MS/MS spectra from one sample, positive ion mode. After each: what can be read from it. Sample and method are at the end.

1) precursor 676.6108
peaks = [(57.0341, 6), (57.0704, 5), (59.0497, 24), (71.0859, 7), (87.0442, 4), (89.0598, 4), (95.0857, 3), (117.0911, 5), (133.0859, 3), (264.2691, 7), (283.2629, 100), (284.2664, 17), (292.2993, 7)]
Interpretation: Small ions: 71.0859 C5H11+, 59.0497 C3H7O+, 57.0704 C4H9+, 57.0341 C3H5O+. Candidate ion formulas, none certain: C39H82NO7+ 0.28. tR 5.9 min.

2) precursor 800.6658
peaks = [(59.0498, 5, "C3H7O+"), (81.0700, 4, "C6H9+"), (83.0856, 3), (95.0857, 4), (121.1012, 3), (252.2688, 19, "C17H34N+"), (253.2726, 3), (264.2685, 100, "C18H34N+"), (265.2722, 14), (282.2783, 7, "C18H36NO+"), (602.5891, 12, "C40H76NO2+ (loss of C6H14O7)"), (603.5881, 3), (620.5957, 5, "C40H78NO3+ (loss of C6H12O6)")]
Interpretation: Tentative composition C46H90NO9+. tR 5.9 min.

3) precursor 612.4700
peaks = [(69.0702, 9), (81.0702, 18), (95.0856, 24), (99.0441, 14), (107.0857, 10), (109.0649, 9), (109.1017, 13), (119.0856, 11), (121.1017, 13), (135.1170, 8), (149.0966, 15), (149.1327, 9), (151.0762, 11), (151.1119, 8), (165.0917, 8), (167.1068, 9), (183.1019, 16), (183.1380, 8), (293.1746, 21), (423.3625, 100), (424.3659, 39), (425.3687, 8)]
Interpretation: Small ions: 149.1327 C11H17+, 149.0966 C10H13O+, 135.1170 C10H15+, 121.1017 C9H13+, 119.0856 C9H11+, 109.1017 C8H13+, 107.0857 C8H11+, 95.0856 C7H11+, 81.0702 C6H9+, 69.0702 C5H9+. tR 5.9 min.

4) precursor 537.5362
peaks = [(81.0701, 4), (281.2951, 30, "C18H37N2+"), (282.2781, 100, "C18H36NO+"), (283.2828, 17), (299.3052, 22, "C18H39N2O+"), (300.3097, 4), (537.5339, 6, "precursor")]
Interpretation: Likely N-[2-(hexadecanoylamino)ethyl]hexadecanamide, CCCCCCCCCCCCCCCC(=O)NCCNC(=O)CCCCCCCCCCCCCCC or a close isomer (C34H68N2O2, [M+H]+). Likely class: Fatty Acyls. tR 5.9 min.
Candidates for C34H68N2O2 [M+H]+, with the chance of each: N-[2-(hexadecanoylamino)ethyl]hexadecanamide, CCCCCCCCCCCCCCCC(=O)NCCNC(=O)CCCCCCCCCCCCCCC: 0.71 | something else: 0.29

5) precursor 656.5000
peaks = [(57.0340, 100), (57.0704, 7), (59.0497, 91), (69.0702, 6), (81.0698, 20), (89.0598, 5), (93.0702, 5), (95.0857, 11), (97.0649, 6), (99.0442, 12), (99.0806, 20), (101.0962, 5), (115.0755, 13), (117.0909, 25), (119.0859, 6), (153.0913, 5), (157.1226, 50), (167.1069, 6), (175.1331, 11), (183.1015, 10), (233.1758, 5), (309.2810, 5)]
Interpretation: Small ions: 119.0859 C9H11+, 95.0857 C7H11+, 89.0598 C4H9O2+, 81.0698 C6H9+, 69.0702 C5H9+, 59.0497 C3H7O+, 57.0704 C4H9+, 57.0340 C3H5O+. Candidate ion formulas, none certain: C37H71NO6P+ 0.31. tR 5.9 min.

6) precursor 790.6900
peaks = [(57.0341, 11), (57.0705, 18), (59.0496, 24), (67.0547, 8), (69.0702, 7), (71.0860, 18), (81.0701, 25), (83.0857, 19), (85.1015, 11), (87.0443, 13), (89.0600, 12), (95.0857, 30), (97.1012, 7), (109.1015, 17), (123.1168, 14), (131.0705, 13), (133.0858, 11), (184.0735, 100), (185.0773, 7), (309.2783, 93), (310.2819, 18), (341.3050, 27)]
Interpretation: Small ions: 123.1168 C9H15+, 109.1015 C8H13+, 97.1012 C7H13+, 95.0857 C7H11+, 89.0600 C4H9O2+, 87.0443 C4H7O2+, 85.1015 C6H13+, 83.0857 C6H11+, 81.0701 C6H9+, 71.0860 C5H11+, 69.0702 C5H9+, 67.0547 C5H7+, 59.0496 C3H7O+, 57.0705 C4H9+, 57.0341 C3H5O+. tR 5.9 min.

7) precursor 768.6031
peaks = [(57.0704, 15, "C4H9+"), (59.0497, 28, "C3H7O+"), (60.0451, 12, "C2H6NO+"), (67.0548, 22, "C5H7+"), (79.0547, 12, "C6H7+"), (81.0702, 34, "C6H9+"), (82.0654, 27, "C5H8N+"), (93.0699, 15, "C7H9+"), (95.0857, 35, "C7H11+"), (105.0699, 13, "C8H9+"), (107.0856, 13, "C8H11+"), (109.1013, 17, "C8H13+"), (117.0701, 13, "C9H9+"), (119.0857, 13, "C9H11+"), (133.1011, 12, "C10H13+"), (145.1014, 15, "C11H13+"), (184.0735, 17, "C9H12O4+•"), (243.2109, 38, "C18H27+"), (260.2373, 100, "C18H30N+"), (261.2410, 14), (278.2472, 18, "C18H32NO+"), (328.3207, 17, "C20H42NO2+")]
Interpretation: A weak lead: HexCer 38:3;O3, C44H81NO9, [M+H]+. tR 5.9 min.

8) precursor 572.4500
peaks = [(57.0704, 46, "C4H9+"), (67.0547, 17, "C5H7+"), (69.0703, 18, "C5H9+"), (71.0495, 22, "C4H7O+"), (71.0859, 32, "C5H11+"), (81.0702, 36, "C6H9+"), (83.0857, 26, "C6H11+"), (85.1014, 19, "C6H13+"), (93.0699, 10, "C7H9+"), (95.0491, 17, "C6H7O+"), (95.0856, 46, "C7H11+"), (97.0648, 24, "C6H9O+"), (97.1012, 20, "C7H13+"), (99.0442, 100, "C5H7O2+"), (109.1011, 33, "C8H13+"), (119.0856, 23, "C9H11+"), (127.0752, 10, "C7H11O2+"), (165.0911, 32, "C10H13O2+"), (179.1064, 20, "C11H15O2+"), (183.1016, 32, "C10H15O3+"), (207.1020, 62, "C12H15O3+"), (225.1126, 31, "C12H17O4+")]
Interpretation: Tentative composition C32H62NO7+. tR 5.9 min.

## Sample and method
Sample origin: Homo sapiens
MS platform: Q Exactive
This injection: extract: ethanol-water (9:1); time: day 4; material: feces; method: C18 reverse phase, positive ESI, Q Exactive
Tags: SEED, untargeted metabolomics, fecal
MassIVE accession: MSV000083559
